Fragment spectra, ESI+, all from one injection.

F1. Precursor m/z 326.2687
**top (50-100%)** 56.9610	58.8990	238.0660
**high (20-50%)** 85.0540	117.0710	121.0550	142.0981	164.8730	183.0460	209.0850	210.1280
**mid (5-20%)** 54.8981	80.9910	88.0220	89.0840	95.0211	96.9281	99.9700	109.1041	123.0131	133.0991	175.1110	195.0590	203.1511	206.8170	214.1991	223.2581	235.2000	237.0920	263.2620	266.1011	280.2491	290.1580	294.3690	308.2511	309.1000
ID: Ion formula probably C19H36NO3+. Some main peaks are unassigned, so the spectrum may be mixed. tR 12.3 min.

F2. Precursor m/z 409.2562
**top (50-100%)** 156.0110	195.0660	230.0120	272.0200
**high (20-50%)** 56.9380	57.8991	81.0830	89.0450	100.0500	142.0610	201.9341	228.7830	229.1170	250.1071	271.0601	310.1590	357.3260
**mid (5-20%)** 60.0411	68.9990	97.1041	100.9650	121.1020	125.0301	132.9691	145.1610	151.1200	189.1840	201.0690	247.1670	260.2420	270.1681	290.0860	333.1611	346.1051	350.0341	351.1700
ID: No annotation. tR 12.3 min.

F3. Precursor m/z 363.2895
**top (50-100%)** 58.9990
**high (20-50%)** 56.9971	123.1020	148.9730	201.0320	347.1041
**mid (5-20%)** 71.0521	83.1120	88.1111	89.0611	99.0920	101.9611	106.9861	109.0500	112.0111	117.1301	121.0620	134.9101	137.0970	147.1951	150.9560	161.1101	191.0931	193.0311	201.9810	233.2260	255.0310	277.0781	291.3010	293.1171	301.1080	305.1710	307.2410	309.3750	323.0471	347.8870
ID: Unassigned. tR 12.6 min.

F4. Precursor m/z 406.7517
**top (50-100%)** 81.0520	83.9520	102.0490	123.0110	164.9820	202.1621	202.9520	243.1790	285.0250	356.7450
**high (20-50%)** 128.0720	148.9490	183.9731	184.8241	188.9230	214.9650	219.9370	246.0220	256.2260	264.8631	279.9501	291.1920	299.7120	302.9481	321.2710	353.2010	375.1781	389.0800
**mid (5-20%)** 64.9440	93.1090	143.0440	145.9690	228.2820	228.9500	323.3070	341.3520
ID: No confident match or formula. tR 12.4 min.

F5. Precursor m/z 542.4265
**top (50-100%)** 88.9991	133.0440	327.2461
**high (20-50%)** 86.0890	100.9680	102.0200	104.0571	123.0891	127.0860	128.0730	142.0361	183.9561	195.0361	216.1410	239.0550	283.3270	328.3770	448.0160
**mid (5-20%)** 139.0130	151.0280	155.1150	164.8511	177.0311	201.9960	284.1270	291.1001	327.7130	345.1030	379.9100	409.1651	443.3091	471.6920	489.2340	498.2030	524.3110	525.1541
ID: Unknown. tR 12.5 min.

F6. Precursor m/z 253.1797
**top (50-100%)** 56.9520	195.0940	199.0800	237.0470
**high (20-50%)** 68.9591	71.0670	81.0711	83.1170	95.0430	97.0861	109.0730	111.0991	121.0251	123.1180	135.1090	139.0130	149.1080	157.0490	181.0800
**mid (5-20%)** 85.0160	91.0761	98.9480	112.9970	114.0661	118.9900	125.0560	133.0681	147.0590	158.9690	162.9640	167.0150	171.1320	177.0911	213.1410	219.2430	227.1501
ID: Unknown. tR 12.3 min.

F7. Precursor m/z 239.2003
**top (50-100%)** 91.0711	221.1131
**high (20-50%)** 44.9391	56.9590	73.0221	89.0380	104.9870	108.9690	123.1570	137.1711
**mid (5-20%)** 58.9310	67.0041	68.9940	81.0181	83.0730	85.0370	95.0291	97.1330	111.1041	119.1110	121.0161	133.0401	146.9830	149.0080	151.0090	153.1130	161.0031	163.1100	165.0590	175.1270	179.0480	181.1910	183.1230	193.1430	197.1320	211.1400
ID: No annotation. tR 12.7 min.

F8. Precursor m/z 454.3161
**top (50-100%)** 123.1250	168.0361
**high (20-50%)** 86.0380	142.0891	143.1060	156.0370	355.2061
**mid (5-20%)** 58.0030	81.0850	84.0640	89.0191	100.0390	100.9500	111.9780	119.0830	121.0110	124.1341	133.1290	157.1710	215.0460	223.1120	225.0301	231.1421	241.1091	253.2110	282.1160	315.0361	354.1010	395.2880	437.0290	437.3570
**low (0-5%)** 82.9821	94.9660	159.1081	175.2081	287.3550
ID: No annotation. tR 12.7 min.

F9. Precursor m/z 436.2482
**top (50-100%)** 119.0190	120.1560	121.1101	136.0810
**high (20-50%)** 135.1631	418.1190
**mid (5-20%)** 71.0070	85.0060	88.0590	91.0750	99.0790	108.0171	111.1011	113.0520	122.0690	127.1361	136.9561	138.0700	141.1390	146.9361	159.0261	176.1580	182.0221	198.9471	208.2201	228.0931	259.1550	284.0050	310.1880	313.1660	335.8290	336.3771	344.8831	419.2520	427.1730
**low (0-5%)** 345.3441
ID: Ion formula probably C27H34NO4+. Some main peaks are unassigned, so the spectrum may be mixed. tR 12.3 min.

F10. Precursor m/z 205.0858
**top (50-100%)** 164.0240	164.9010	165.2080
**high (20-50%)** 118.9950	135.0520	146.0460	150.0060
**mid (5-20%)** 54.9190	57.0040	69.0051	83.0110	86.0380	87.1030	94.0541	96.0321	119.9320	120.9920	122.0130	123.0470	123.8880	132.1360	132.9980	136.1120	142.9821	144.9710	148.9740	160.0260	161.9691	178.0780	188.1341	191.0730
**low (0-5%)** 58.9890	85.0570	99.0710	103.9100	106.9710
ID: Not annotated. tR 12.5 min.

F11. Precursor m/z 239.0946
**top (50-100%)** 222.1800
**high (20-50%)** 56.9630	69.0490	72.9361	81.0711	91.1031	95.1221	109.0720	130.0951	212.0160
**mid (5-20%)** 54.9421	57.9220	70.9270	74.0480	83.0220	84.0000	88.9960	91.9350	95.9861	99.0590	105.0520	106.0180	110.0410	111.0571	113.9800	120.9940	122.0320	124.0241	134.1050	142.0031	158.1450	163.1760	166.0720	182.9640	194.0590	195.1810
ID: No annotation. tR 12.4 min.

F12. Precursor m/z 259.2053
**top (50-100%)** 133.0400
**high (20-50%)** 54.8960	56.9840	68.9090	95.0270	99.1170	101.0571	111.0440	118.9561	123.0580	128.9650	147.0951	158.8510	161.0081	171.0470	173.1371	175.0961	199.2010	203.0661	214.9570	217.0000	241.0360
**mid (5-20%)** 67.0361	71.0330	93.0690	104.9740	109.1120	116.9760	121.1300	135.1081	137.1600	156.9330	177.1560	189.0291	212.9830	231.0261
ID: Unassigned. tR 12.3 min.

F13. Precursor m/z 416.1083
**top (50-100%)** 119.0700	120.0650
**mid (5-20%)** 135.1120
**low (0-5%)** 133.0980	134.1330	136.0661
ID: No annotation. tR 12.3 min.

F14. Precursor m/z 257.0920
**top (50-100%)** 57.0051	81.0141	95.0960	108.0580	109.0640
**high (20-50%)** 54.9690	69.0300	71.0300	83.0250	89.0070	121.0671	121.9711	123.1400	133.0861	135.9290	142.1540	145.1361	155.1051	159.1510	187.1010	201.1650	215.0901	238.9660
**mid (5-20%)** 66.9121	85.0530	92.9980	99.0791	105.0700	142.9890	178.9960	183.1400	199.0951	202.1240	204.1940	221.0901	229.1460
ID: No confident match or formula. tR 12.5 min.

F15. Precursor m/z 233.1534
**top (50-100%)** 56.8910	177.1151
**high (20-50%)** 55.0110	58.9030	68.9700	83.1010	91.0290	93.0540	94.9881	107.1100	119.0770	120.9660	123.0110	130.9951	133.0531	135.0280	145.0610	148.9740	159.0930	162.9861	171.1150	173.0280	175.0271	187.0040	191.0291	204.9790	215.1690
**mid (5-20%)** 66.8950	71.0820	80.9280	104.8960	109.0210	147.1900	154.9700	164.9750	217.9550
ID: Unassigned. tR 12.3 min.

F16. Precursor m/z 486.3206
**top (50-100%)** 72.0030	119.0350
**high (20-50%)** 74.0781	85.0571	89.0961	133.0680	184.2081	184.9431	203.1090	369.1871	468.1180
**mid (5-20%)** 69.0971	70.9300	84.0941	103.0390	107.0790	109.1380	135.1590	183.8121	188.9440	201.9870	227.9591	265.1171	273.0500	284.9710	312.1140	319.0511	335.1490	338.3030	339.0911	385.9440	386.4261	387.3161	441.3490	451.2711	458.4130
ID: Not annotated. tR 12.4 min.

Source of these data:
Organism or sample type: Homo sapiens
MS platform: Orbitrap Eclipse
Study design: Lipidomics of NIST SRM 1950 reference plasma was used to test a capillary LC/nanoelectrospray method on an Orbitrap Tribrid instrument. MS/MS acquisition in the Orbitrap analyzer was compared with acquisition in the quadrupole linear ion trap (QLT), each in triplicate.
Sample: method: MS/MS in quadrupole linear ion trap; material: plasma (NIST SRM 1950 reference material)
Data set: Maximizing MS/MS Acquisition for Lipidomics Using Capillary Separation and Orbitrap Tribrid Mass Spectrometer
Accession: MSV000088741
